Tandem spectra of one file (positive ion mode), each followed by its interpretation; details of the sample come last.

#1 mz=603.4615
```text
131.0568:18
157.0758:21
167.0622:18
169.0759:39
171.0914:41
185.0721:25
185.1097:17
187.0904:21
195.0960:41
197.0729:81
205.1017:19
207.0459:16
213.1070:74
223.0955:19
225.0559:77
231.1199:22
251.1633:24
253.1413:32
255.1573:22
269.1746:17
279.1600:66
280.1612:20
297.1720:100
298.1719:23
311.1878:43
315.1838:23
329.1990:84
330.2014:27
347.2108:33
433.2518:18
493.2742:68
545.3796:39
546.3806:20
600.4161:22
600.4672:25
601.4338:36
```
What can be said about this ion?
Low-mass fragments fit 171.0914 C11H11N2+, 157.0758 C10H9N2+. tR 9.3 min.

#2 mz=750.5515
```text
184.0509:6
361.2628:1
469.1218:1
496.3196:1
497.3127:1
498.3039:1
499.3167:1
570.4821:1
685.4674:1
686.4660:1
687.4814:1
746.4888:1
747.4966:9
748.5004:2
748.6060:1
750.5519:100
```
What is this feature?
Ion formula probably C41H77NNaO9+. This ion alone may not settle the call. tR 9.2 min.

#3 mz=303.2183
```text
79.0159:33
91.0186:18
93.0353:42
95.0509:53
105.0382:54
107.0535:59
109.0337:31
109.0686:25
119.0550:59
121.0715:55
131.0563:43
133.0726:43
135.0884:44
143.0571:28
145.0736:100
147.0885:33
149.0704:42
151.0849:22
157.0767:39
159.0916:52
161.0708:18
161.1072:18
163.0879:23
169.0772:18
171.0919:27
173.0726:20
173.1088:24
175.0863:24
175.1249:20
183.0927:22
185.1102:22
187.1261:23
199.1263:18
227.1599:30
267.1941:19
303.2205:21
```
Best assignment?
Low-mass fragments fit 171.0919 C11H11N2+, 161.1072 C10H13N2+, 159.0916 C10H11N2+. tR 9.0 min.

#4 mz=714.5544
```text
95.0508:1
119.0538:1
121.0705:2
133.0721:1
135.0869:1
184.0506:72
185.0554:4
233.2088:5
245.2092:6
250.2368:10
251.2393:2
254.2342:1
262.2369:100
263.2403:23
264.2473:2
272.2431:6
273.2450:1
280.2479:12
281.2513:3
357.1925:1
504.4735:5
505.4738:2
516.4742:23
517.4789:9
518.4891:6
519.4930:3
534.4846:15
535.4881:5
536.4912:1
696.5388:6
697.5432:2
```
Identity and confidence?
Ion C40H76NO9+, likely [M+H]+ of C40H75NO9; structure open. A better scan would help confirm this. tR 9.0 min.
Peak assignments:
  262.2369 C14H32NO3+
  696.5388 C40H74NO8+ (loss of H2O)

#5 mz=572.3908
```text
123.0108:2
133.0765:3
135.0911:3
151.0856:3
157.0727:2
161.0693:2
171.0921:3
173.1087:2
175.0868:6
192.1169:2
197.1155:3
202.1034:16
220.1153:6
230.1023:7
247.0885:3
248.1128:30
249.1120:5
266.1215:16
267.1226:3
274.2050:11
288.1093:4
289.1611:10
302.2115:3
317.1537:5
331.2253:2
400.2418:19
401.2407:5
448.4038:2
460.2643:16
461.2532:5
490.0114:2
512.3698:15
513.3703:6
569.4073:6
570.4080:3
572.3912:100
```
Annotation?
Precursor loses C2H4O2 to 512.3698. Low-mass fragments fit 171.0921 C11H11N2+, 135.0911 C8H11N2+. tR 8.9 min.

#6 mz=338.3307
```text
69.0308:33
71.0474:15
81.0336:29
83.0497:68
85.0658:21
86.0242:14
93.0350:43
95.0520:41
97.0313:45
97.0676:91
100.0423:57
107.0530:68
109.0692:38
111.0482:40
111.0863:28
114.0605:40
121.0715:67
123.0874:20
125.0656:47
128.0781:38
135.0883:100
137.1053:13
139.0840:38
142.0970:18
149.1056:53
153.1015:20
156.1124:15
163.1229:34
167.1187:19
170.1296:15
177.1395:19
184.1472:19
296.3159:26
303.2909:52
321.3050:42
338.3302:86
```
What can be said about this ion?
Low-mass fragments fit 86.0242 C3H4NO2+, 83.0497 C5H7O+, 81.0336 C5H5O+. tR 8.7 min.

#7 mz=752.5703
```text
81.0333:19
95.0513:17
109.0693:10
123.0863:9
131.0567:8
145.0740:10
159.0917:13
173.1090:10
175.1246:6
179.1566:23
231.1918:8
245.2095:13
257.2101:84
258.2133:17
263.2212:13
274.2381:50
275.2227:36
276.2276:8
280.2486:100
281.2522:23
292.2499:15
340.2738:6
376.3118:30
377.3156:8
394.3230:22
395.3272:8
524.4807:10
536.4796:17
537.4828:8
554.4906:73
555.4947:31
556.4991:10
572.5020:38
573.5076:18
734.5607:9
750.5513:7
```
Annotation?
Low-mass fragments fit 159.0917 C10H11N2+, 81.0333 C5H5O+. tR 9.3 min.

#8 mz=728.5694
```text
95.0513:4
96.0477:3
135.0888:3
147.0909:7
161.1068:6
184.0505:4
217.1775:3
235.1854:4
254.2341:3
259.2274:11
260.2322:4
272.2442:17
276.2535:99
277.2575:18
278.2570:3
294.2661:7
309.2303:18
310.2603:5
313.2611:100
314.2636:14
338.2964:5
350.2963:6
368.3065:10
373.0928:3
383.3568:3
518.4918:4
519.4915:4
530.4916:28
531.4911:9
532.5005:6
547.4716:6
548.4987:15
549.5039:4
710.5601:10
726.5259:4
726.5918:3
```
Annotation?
Probably HexCer 35:2;O3, C41H77NO9, as [M+H]+. tR 9.3 min.
Peak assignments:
  259.2274 C15H31O3+
  276.2535 C15H34NO3+
  309.2303 C18H31NO3+•
  368.3065 C26H40O+•
  519.4915 C38H63+
  530.4916 C35H64NO2+
  531.4911 C39H63+
  547.4716 C35H63O4+

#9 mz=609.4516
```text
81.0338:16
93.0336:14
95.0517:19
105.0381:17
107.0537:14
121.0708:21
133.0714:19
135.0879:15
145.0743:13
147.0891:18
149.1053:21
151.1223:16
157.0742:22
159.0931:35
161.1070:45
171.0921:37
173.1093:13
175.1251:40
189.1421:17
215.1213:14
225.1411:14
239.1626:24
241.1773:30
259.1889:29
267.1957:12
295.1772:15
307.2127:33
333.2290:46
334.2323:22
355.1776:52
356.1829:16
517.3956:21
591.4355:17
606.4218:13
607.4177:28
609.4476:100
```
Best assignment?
Low-mass fragments fit 171.0921 C11H11N2+, 161.1070 C10H13N2+, 93.0336 C6H5O+, 81.0338 C5H5O+. tR 8.7 min.

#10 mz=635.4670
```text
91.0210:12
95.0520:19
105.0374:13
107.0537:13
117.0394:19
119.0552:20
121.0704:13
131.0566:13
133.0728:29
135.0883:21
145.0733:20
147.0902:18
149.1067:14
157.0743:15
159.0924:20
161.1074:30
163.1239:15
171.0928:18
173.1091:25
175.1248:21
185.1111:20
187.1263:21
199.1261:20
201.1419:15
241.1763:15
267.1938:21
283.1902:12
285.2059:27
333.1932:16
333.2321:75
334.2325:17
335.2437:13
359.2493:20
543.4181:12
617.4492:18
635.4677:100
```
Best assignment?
Low-mass fragments fit 161.1074 C10H13N2+, 149.1067 C9H13N2+. tR 8.9 min.

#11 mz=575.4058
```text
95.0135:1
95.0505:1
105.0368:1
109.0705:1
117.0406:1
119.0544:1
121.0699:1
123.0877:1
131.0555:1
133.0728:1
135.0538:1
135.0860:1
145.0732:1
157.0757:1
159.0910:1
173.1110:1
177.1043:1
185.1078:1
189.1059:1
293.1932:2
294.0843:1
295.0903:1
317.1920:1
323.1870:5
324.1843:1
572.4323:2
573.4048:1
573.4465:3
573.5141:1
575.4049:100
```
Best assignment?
Low-mass fragments fit 159.0910 C10H11N2+, 157.0757 C10H9N2+. tR 9.5 min.

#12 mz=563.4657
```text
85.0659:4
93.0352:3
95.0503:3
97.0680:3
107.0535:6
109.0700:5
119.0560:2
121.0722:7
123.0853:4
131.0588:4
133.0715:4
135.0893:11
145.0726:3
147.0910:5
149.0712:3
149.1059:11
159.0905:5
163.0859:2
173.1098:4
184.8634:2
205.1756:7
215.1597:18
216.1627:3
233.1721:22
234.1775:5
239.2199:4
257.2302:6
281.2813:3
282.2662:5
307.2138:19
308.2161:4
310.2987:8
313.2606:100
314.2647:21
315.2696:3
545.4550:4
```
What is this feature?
Ranked ion formulas (unconfirmed): C30H63N2O7+ (35% of fragment height). tR 8.8 min.

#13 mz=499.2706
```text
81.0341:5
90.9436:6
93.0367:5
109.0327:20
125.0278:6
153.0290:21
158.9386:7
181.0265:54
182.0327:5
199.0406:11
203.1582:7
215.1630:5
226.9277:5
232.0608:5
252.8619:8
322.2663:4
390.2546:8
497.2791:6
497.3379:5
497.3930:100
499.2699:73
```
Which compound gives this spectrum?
Low-mass fragments fit 153.0290 C6H5N2O3+, 81.0341 C5H5O+. tR 9.5 min.

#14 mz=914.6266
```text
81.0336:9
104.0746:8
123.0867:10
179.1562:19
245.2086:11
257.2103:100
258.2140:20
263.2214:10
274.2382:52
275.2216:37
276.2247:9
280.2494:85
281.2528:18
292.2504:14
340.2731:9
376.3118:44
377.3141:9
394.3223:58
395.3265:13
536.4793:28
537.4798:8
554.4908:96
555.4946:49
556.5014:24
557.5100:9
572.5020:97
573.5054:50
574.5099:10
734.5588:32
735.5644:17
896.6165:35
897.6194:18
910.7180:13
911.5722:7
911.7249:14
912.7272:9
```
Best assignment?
Precursor loses H2O to 896.6165. Low-mass fragments fit 81.0336 C5H5O+. tR 8.7 min.

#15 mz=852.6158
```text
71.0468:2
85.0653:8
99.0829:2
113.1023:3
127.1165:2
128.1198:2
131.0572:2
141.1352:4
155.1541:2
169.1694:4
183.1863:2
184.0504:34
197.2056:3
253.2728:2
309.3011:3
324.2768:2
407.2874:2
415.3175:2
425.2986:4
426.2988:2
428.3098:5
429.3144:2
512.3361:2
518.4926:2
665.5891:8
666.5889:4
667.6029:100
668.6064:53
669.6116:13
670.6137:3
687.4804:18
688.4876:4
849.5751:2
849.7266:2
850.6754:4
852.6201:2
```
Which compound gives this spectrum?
Ion formula probably C48H87NO9P+. tR 9.2 min.
Peak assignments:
  85.0653 C5H9O+
  665.5891 C45H77O3+
  667.6029 C45H79O3+
  852.6201 C48H87NO9P+ precursor

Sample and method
Source: Sarcophyton glaucum
MS platform: maXis
Genotype: clade F
Material: soft coral tissue, dried
Extract: dichloromethane-methanol (1:1)
Latitude and longitude as deposited: 7.08 N, 134.26 E
Method: C18 reverse phase, ESI positive, maXis
Dataset: Sarcophyton coral samples from Palau
MassIVE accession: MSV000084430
